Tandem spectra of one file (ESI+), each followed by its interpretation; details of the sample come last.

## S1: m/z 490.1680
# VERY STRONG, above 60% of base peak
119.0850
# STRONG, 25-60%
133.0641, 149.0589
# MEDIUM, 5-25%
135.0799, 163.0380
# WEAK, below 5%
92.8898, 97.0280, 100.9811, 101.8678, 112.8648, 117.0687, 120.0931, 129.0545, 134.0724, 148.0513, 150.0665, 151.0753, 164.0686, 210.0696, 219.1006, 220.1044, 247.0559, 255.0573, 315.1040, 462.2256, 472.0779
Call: Low-mass fragments fit 135.0799 C9H11O+, 119.0850 C9H11+. Retention time: 518 s.

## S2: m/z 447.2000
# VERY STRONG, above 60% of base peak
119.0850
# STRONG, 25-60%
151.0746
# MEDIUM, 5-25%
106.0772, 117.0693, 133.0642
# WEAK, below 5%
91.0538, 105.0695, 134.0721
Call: Ion C24H31O8+, likely [M+H]+ of C24H30O8; structure open. Retention time: 522 s.
Fragment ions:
- 151.0746 = C9H11O2+
- 133.0642 = C9H9O+
- 119.0850 = C9H11+
- 117.0693 = C9H9+
- 106.0772 = C8H10+•
Chance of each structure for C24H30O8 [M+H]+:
- COc1ccc(C2OC3COC(c4ccc(C)c(C)c4)OC3C(C(O)CO)O2)cc1OC (0.13)
- COc1ccc(C2OCC3OC(c4ccc(C)c(C)c4)OC(C(O)CO)C3O2)cc1OC (0.09)
- something else (0.78)

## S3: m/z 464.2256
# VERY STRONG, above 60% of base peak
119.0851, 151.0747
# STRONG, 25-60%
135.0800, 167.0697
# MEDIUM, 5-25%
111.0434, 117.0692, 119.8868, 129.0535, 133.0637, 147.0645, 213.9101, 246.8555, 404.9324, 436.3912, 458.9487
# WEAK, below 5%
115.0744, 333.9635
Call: Ion formula probably C24H34NO8+. Retention time: 529 s.
Fragment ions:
- 167.0697 = C9H11O3+
- 151.0747 = C9H11O2+
- 147.0645 = C6H11O4+
- 135.0800 = C9H11O+
- 133.0637 = C9H9O+
- 129.0535 = C6H9O3+
- 119.0851 = C9H11+
- 117.0692 = C9H9+
- 115.0744 = C6H11O2+
- 111.0434 = C6H7O2+

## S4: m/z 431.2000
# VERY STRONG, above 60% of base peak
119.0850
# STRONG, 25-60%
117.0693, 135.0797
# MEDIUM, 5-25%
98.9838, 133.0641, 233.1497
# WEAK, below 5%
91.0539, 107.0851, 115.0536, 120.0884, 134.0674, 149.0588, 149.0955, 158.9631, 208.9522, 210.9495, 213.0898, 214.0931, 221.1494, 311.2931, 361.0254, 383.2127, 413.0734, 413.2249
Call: Low-mass fragments fit 135.0797 C9H11O+, 119.0850 C9H11+, 117.0693 C9H9+. Retention time: 531 s.

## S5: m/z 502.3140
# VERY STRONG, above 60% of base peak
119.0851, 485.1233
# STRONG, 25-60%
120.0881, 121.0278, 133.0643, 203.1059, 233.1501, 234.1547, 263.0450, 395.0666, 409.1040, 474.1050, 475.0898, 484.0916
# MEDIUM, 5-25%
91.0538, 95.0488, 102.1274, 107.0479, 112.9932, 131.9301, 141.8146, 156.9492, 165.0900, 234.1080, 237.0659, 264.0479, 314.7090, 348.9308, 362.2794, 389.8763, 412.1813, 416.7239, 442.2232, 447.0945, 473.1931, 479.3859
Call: Low-mass fragments fit 119.0851 C9H11+, 102.1274 C6H16N+, 95.0488 C6H7O+, 91.0538 C7H7+. Retention time: 531 s.

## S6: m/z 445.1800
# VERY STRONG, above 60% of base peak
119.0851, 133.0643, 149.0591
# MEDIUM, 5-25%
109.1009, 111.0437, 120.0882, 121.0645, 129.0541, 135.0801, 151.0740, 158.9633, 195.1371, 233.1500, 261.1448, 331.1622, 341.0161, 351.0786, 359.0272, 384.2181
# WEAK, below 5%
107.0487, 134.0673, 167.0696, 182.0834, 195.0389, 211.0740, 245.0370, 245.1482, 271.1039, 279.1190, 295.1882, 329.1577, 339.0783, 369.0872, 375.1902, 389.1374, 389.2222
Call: Low-mass fragments fit 135.0801 C9H11O+, 129.0541 C6H9O3+, 121.0645 C8H9O+, 119.0851 C9H11+, 111.0437 C6H7O2+, 109.1009 C8H13+. Retention time: 533 s.

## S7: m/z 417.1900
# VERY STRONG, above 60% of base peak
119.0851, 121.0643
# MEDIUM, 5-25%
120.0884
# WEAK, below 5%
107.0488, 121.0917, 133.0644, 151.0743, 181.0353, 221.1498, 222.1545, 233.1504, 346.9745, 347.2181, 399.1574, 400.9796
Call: Tentative formulas, best first: C24H25N4O3+ (score 0.70, explains 77%). If right, neutral C24H24N4O3, [M+H]+. If C24H25N4O3+: peaks explained: 133.0644 C9H9O+, 121.0643 C8H9O+, 119.0851 C9H11+. Retention time: 535 s.

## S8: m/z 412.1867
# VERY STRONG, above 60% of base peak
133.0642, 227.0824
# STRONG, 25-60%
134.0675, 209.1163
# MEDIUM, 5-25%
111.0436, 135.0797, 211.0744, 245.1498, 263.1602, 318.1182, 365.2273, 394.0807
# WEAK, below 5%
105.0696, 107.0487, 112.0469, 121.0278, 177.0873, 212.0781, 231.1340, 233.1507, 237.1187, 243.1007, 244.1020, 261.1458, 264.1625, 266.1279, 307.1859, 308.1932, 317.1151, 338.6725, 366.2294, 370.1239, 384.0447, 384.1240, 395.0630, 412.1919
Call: [M+NH4]+ of C21H27ClO5, probably CC(C)(c1ccc(OCC(O)CO)cc1)c1ccc(OCC(O)CCl)cc1. Likely class: Benzene and substituted derivatives. Retention time: 536 s.
Fragment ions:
- 227.0824 = C12H16ClO2+
- 211.0744 = C14H11O2+
- 209.1163 = C12H17O3+
- 135.0797 = C9H11O+
- 133.0642 = C9H9O+
- 111.0436 = C6H7O2+
Chance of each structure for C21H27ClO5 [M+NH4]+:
- CC(C)(c1ccc(OCC(O)CO)cc1)c1ccc(OCC(O)CCl)cc1 (0.84)
- something else (0.16)

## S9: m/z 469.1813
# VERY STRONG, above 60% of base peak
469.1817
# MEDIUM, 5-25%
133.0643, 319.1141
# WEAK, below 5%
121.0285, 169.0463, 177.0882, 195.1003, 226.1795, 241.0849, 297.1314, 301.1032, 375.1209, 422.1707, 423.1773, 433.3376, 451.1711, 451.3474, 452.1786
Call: Ion formula probably C24H30NaO8+. This scan alone may not settle the call. Retention time: 541 s.
Fragment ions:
- 469.1817 = C24H30NaO8+ (precursor)
- 452.1786 = C24H29NaO7+•
- 451.1711 = C24H28NaO7+ loss of H2O
- 423.1773 = C23H28NaO6+ loss of CH2O2
- 319.1141 = C15H20NaO6+
- 301.1032 = C15H18NaO5+
- 297.1314 = C15H21O6+
- 241.0849 = C15H13O3+
- 169.0463 = C6H10NaO4+
- 133.0643 = C9H9O+

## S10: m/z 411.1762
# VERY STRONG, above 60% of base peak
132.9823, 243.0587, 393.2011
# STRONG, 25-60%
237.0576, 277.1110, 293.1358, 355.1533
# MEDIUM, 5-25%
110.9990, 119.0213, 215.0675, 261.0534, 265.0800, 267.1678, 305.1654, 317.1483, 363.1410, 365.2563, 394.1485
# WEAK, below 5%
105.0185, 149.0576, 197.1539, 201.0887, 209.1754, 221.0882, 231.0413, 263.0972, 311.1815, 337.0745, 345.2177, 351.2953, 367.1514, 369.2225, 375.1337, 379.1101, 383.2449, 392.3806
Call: Ion formula probably C22H28NaO6+. Another ion of the same compound would help confirm this. Much of the strong signal is not assigned to this ion. Retention time: 553 s.

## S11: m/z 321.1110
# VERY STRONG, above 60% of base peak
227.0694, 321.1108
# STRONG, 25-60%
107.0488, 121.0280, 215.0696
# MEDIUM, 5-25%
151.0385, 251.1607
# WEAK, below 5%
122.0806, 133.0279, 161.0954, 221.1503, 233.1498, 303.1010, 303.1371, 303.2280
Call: Ion C20H17O4+, likely [M+H]+ of C20H16O4; structure open. Retention time: 555 s.
Fragment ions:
- 321.1108 = C20H17O4+ (precursor)
- 227.0694 = C14H11O3+ loss of C6H6O
- 215.0696 = C13H11O3+
- 151.0385 = C8H7O3+
- 133.0279 = C8H5O2+
- 121.0280 = C7H5O2+
- 107.0488 = C7H7O+

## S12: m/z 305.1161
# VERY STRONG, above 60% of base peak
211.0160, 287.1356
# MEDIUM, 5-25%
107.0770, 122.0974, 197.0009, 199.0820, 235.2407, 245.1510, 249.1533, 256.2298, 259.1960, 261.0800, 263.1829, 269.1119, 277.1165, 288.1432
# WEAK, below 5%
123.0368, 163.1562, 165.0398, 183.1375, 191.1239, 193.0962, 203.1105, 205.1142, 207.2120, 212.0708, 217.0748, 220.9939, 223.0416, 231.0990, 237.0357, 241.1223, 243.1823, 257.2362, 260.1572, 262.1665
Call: The ion is C20H17O3+. This scan alone may not settle the call. Much of the strong signal is not assigned to this ion. Retention time: 558 s.

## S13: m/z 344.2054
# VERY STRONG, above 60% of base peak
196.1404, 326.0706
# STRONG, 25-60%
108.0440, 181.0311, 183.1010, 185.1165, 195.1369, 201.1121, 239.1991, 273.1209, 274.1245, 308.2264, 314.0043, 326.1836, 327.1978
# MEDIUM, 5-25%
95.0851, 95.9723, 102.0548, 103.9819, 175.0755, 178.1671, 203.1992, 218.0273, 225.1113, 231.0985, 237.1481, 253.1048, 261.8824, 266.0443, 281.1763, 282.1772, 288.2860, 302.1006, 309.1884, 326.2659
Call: Ion formula probably C17H30NO6+. This scan alone may not settle the call. Retention time: 560 s.

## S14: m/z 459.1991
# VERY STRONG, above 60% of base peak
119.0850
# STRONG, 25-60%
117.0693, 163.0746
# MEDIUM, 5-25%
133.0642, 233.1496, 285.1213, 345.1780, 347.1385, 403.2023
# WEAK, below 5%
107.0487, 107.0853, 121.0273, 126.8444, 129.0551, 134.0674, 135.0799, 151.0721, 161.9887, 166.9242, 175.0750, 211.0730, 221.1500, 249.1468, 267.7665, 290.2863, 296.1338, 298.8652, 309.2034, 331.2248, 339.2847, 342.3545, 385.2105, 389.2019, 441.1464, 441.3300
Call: Ion formula probably C25H31O8+. Retention time: 563 s.
Fragment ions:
- 163.0746 = C10H11O2+
- 133.0642 = C9H9O+
- 119.0850 = C9H11+
- 117.0693 = C9H9+

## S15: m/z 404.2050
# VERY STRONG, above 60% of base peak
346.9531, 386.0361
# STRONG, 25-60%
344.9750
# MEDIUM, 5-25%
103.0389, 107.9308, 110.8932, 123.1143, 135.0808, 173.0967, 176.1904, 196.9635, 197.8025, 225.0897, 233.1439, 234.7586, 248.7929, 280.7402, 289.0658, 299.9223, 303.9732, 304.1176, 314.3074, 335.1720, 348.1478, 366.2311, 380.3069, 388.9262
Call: Ion formula probably C22H30NO6+. This scan alone may not settle the call. Retention time: 568 s.

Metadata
Species: Homo sapiens
Acquired on: LTQ Orbitrap Velos
Preparation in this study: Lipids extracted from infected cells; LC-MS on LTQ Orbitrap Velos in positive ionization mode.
Time: 72 h post-infection
Material: cells
Method: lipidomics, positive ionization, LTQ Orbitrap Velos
Treatment: icSARS-CoV infection
Dose: MOI 5
Strain: 2B4
Dataset: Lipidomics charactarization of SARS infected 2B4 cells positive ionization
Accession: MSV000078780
